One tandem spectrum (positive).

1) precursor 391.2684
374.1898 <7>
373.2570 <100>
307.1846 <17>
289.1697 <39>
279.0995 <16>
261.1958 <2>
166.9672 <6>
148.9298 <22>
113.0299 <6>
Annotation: Ion formula C21H35N4O3+; adduct and structure open. This scan alone may not settle the call. Observed at 6.4 min.

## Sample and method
Species: Homo sapiens
Instrument: LTQ Orbitrap Velos
Study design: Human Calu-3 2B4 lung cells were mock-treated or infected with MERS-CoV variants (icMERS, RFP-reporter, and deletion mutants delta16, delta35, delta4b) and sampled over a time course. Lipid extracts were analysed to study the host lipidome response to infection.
Treatment: mock infection
Method: lipidomics, positive mode
Time: 0 hours
Material: Calu-3 2B4 cells
Project: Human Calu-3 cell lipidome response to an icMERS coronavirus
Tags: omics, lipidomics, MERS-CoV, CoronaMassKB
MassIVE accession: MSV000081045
